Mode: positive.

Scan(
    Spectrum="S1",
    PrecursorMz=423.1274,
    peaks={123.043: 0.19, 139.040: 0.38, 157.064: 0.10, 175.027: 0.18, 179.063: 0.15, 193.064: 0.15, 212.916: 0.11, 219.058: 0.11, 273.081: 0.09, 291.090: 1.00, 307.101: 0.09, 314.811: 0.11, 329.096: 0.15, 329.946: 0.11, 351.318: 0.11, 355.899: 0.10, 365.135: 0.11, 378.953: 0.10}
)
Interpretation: Ion C20H23O10+, likely [M+H]+ of C20H22O10; structure open. RT 1.8 min.
Chance of each structure for C20H22O10 [M+H]+: Oc1ccc(C2Oc3cc(OC4OCC(O)C(O)C4O)cc(O)c3CC2O)cc1O: 16%; Oc1cc(OC2OCC(O)C(O)C2O)c2c(c1)OC(c1ccc(O)c(O)c1)C(O)C2: 10%; OCC1OC(Oc2cc(O)c3c(c2)OC(c2ccc(O)c(O)c2)C(O)C3)C(O)C1O: 5%; Oc1cc(O)c2c(c1)OC(c1ccc(O)c(O)c1)C(OC1OCC(O)C(O)C1O)C2: 4%; other: 65%
Annotated peaks: 123.043 C7H7O2+; 139.040 C7H7O3+; 157.064 C11H9O+; 193.064 C14H9O+; 273.081 C8H17O10+ (C12H6 lost); 291.090 C15H15O6+ (C5H8O4 lost); 307.101 C12H19O9+ (C8H4O lost)

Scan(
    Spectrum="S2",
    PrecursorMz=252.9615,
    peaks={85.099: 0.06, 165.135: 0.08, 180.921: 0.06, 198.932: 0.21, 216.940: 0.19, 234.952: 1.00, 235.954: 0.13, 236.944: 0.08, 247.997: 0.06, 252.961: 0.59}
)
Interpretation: Likely inorganic or metal-containing ion. RT 1.6 min.

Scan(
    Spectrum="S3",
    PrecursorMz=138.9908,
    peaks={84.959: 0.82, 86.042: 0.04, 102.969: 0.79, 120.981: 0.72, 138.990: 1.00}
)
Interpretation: Probably not a sample metabolite as such: calcium adduct ion, CaCH7O5+. RT 1.7 min.

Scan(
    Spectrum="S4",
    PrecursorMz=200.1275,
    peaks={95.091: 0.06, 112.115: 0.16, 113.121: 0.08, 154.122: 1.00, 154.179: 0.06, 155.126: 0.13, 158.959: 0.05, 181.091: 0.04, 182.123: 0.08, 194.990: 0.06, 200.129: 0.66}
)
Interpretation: Ion C10H18NO3+, likely [M+H]+ of C10H17NO3; structure open. A better scan would help confirm this. RT 2.0 min.
Chance of each structure for C10H17NO3 [M+H]+: 1-acetamido-4-methylcyclohexane-1-carboxylic acid, CC(=O)NC1(C(=O)O)CCC(C)CC1: 13%; other: 87%
Annotated peaks: 154.122 C9H16NO+ (CH2O2 lost); 200.129 precursor

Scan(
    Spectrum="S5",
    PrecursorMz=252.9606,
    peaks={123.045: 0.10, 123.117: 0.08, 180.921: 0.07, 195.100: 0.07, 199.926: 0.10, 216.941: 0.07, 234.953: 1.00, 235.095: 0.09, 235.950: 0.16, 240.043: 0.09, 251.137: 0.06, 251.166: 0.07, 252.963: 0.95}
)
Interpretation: Likely inorganic or metal-containing ion. RT 1.9 min.

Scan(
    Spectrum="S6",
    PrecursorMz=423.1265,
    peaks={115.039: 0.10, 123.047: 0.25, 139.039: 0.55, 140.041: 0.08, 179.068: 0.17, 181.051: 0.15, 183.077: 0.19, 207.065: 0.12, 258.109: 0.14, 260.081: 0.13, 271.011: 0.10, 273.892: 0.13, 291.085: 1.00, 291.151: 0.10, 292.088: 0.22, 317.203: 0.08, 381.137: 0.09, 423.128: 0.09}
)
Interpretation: Ion C20H23O10+, likely [M+H]+ of C20H22O10; structure open. Likely class: Flavonoids. RT 1.9 min.
Chance of each structure for C20H22O10 [M+H]+: Oc1ccc(C2Oc3cc(OC4OCC(O)C(O)C4O)cc(O)c3CC2O)cc1O: 19%; OCC1OC(OC2Cc3c(O)cc(O)cc3OC2c2ccc(O)c(O)c2)C(O)C1O: 12%; OCC1OC(Oc2cc(O)c3c(c2)OC(c2ccc(O)c(O)c2)C(O)C3)C(O)C1O: 11%; Oc1cc(O)c2c(c1)OC(c1ccc(O)c(O)c1)C(OC1OCC(O)C(O)C1O)C2: 4%; other: 54%
Annotated peaks: 115.039 C5H7O3+; 139.039 C7H7O3+; 181.051 C9H9O4+; 207.065 C11H11O4+; 271.011 C10H7O9+ (C10H16O lost); 291.085 C15H15O6+ (C5H8O4 lost); 423.128 precursor

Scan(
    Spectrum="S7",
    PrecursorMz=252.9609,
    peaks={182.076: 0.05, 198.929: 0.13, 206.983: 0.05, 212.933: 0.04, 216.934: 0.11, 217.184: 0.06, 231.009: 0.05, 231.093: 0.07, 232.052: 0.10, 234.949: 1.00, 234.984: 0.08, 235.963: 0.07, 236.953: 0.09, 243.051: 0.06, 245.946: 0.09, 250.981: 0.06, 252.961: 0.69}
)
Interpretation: Likely inorganic or metal-containing ion. A better scan would help confirm this. RT 1.9 min.

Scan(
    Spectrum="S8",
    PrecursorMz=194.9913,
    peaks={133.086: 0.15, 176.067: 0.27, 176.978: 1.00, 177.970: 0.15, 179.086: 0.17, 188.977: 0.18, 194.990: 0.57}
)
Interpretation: Likely inorganic or metal-containing ion. RT 1.9 min.

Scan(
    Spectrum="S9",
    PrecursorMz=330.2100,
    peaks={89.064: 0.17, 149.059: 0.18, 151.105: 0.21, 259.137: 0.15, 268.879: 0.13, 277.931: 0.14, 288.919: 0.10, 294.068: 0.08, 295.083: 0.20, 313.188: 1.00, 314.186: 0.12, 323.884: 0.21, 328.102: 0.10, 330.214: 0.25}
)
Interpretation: Ion formula probably C20H28NO3+. A better scan would help confirm this. Some main peaks are unassigned, so the spectrum may be mixed. RT 1.8 min.

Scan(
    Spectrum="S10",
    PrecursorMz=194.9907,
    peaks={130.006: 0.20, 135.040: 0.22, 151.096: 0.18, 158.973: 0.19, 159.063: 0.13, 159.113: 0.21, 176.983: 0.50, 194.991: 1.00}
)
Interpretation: Ion formula C6H4NaO6+; adduct and structure open. A better scan would help confirm this. RT 1.6 min.

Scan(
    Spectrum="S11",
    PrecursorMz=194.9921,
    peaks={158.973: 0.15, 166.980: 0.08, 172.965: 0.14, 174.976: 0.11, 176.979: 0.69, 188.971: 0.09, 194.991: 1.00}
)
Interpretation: Ion formula C6H4NaO6+; adduct and structure open. A better scan would help confirm this. RT 1.6 min.
Chance of each structure for C6H4O6 [M+Na]+: Tetrahydroxyquinone, O=C1C(O)=C(O)C(=O)C(O)=C1O: 13%; 3,5-dihydroxy-4-oxo-4H-pyran-2-carboxylic acid, O=C(O)c1occ(O)c(=O)c1O: 8%; other: 79%

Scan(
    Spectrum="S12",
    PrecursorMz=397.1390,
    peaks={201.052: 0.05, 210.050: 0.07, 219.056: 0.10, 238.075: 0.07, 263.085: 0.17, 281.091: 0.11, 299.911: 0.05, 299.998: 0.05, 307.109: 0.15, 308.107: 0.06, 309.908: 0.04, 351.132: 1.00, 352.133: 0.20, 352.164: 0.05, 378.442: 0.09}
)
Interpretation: Candidate ion formulas, none certain: C13H25N4O8S+, score 0.11. Precursor loses CH2O2 to 351.132. RT 1.8 min.

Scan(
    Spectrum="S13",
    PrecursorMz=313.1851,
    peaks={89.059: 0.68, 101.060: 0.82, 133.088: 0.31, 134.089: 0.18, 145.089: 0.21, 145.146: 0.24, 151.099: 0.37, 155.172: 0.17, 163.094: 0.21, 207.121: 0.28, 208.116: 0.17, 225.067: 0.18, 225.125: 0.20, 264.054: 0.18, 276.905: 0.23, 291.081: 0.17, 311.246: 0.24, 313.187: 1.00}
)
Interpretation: Ion formula C13H29O8+; adduct and structure open. A better scan would help confirm this. RT 1.9 min.

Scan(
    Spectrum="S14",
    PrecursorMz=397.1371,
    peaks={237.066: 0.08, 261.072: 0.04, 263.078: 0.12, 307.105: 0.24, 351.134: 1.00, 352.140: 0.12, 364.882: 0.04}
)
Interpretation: Candidate ion formulas, none certain: C16H21N4O8+, score 0.16. Precursor loses CH2O2 to 351.134. RT 1.9 min.

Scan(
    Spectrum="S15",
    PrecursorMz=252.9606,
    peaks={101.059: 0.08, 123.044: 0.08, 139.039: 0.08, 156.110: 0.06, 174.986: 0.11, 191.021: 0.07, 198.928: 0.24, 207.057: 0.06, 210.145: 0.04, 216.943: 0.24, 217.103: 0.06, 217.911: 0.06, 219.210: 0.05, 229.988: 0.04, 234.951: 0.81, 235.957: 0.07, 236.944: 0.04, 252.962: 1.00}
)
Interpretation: Likely inorganic or metal-containing ion. RT 1.9 min.

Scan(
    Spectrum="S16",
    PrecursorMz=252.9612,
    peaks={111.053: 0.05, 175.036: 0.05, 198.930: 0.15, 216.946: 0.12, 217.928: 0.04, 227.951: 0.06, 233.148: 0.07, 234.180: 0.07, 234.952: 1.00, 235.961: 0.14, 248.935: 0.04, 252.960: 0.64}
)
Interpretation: Likely inorganic or metal-containing ion. RT 1.6 min.

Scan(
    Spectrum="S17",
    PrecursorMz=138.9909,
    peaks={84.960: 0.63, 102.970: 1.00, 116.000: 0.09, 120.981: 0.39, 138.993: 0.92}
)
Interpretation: Likely inorganic or metal-containing ion. RT 1.7 min.

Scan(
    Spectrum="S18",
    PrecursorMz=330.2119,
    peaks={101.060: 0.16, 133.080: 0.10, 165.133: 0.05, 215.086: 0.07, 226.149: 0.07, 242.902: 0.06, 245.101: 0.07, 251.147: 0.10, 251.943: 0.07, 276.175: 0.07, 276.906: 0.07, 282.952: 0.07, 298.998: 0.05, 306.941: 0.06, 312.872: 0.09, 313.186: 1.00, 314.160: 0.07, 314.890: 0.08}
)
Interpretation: Ion formula probably C13H32NO8+. This ion alone may not settle the call. RT 1.8 min.
Annotated peaks: 101.060 C5H9O2+; 251.147 C11H23O6+ (C2H9NO2 lost); 313.186 C13H29O8+ (NH3 lost)

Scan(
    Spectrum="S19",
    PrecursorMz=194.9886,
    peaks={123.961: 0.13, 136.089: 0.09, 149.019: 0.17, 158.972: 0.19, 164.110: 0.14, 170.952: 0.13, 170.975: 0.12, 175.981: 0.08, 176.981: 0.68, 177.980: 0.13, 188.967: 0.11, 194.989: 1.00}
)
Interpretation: Ion formula C6H4NaO6+; adduct and structure open. A better scan would help confirm this. RT 1.7 min.

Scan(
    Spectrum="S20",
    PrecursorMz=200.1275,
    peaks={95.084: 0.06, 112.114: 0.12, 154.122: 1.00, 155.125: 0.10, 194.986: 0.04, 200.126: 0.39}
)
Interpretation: Ion C10H18NO3+, likely [M+H]+ of C10H17NO3; structure open. A better scan would help confirm this. RT 2.1 min.
Chance of each structure for C10H17NO3 [M+H]+: 1-acetamido-4-methylcyclohexane-1-carboxylic acid, CC(=O)NC1(C(=O)O)CCC(C)CC1: 13%; other: 87%
Annotated peaks: 95.084 C7H11+ (C3H7NO3 lost); 154.122 C9H16NO+ (CH2O2 lost)

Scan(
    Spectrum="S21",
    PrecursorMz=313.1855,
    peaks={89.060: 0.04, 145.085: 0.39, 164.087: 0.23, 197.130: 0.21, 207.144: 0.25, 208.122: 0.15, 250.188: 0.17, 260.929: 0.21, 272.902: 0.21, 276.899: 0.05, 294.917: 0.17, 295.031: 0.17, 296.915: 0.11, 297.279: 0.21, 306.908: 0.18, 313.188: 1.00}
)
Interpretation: Ion formula C13H29O8+; adduct and structure open. A better scan would help confirm this. Some main peaks are unassigned, so the spectrum may be mixed. RT 1.8 min.

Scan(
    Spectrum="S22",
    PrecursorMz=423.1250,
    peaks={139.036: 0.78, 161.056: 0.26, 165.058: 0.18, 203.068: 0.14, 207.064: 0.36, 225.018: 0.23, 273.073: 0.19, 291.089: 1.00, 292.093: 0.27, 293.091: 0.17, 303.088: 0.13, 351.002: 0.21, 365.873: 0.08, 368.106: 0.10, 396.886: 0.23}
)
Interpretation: [M+H]+ of C20H22O10; a weak lead is Oc1ccc(C2Oc3cc(OC4OCC(O)C(O)C4O)cc(O)c3CC2O)cc1O or something close to it. RT 1.9 min.

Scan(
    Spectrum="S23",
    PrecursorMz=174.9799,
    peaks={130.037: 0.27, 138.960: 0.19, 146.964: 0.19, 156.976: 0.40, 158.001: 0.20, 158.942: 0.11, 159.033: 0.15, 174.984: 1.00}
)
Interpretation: Likely inorganic or metal-containing ion. A better scan would help confirm this. RT 1.8 min.

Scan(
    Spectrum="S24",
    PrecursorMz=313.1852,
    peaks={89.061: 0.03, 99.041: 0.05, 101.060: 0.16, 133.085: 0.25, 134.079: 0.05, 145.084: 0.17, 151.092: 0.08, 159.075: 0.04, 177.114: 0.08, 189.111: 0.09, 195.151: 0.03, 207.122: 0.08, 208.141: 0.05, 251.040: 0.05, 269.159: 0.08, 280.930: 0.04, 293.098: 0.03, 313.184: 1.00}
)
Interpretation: [M+H]+ of C13H28O8; best candidate, uncertain: pentaerythritol ethoxylate (3/4 EO/OH), OCCOCC(COCCO)(COCCO)COCCO. A better scan would help confirm this. RT 1.9 min.
Chance of each structure for C13H28O8 [M+H]+: pentaerythritol ethoxylate (3/4 EO/OH), OCCOCC(COCCO)(COCCO)COCCO: 59%; other: 41%
Annotated peaks: 89.061 C4H9O2+; 101.060 C5H9O2+; 133.085 C6H13O3+ (C7H16O5 lost); 145.084 C7H13O3+ (C6H16O5 lost); 177.114 C8H17O4+ (C5H12O4 lost); 207.122 C9H19O5+ (C4H10O3 lost); 269.159 C11H25O7+ (C2H4O lost); 313.184 precursor

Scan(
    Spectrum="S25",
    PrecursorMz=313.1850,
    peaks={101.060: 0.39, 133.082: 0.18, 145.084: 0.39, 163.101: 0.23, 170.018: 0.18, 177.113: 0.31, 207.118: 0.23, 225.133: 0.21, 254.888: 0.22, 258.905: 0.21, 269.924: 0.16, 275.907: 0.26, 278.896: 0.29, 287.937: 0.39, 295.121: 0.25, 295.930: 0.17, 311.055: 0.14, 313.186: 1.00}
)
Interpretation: Ion formula C13H29O8+; adduct and structure open. A better scan would help confirm this. Some main peaks are unassigned, so the spectrum may be mixed. RT 1.8 min.

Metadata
Organism or sample type: Homo sapiens
Instrument: maXis
Preparation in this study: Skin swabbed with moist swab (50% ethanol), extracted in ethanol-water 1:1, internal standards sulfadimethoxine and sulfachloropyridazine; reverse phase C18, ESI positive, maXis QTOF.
Sample: extract: ethanol-water 1:1; material: facial skin swab; clinical group: healthy; method: C18 reverse phase, ESI positive, maXis
Study: Shiseido skin samples
